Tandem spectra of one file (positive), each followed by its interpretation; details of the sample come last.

{"spectrum": "S1", "chargeState": "1+", "parentMz": 583.3242, "masses": [57.0704, 71.0858, 81.0701, 85.1014, 95.0855, 97.1012, 98.9842, 109.1013, 155.0105, 341.3057], "heights": [15, 18, 11, 9, 15, 8, 30, 8, 100, 63], "ann": ["C4H9+", "C5H11+", "C6H9+", "C6H13+", "C7H11+", "C7H13+", "H4O4P+", "C8H13+", "C3H8O5P+", "C21H41O3+"]}
Assignment: Probably LPI 18:0, C27H53O12P, as [M+H-H2O]+. Confidence 0.81. It comes off at 404 s.

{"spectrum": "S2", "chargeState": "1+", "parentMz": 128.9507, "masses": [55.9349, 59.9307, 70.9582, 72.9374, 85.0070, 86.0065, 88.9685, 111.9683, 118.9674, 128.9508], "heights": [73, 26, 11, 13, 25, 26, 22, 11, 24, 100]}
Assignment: Reads as inorganic or metal-containing ion. Confidence 0.80. It comes off at 412 s.

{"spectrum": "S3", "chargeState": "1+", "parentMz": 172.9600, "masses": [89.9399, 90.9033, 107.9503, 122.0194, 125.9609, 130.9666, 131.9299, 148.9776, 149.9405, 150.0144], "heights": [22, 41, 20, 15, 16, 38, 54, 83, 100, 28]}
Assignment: Reads as inorganic or metal-containing ion. Confidence 0.80. It comes off at 410 s.

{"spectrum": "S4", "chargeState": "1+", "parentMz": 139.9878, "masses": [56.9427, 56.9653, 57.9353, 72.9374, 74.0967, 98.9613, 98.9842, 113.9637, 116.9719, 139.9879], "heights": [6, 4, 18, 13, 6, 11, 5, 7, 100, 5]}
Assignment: Reads as nickel adduct ion (NiC4H6N2+). Confidence 0.60. It comes off at 407 s.

{"spectrum": "S5", "chargeState": "1+", "parentMz": 546.3527, "masses": [86.0965, 104.1070, 105.1101, 146.9818, 341.3052, 487.2796, 488.2828, 546.3525], "heights": [15, 100, 2, 15, 5, 26, 4, 6], "ann": ["C5H12N+", "C5H14NO+", "", "C2H5NaO4P+", "C21H41O3+", "C23H45NaO7P+ (loss of C3H9N)", "", "precursor"]}
Assignment: C26H54NNaO7P+; most likely C26H54NO7P as [M+Na]+. No structure assigned. Confidence 0.99. It comes off at 411 s.

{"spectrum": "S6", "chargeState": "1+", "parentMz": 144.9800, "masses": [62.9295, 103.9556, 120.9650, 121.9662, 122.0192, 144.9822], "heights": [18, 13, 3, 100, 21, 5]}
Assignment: Reads as inorganic or metal-containing ion. Confidence 0.80. It comes off at 410 s.

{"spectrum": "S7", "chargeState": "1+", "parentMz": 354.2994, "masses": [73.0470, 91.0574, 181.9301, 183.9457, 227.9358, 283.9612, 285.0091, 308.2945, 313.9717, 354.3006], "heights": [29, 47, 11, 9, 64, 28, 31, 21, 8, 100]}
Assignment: Ion formula probably C21H40NO3+. A better scan would help confirm this. Some main peaks are unassigned, so the spectrum may be mixed. It comes off at 407 s.

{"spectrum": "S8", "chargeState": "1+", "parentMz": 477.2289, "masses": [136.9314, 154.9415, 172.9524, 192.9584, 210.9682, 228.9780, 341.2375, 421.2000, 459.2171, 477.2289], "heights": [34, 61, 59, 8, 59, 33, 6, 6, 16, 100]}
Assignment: No confident formula. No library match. It comes off at 406 s.

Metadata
Source: Mus musculus
Mass spectrometer: Q Exactive
Study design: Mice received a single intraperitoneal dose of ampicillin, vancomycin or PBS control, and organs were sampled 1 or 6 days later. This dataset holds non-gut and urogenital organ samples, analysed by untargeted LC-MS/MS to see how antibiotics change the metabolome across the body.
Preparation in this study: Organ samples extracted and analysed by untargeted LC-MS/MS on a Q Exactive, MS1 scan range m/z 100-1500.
Run details: sex: female; material: lung
Title: ABX 3D Mouse Plates 22-28
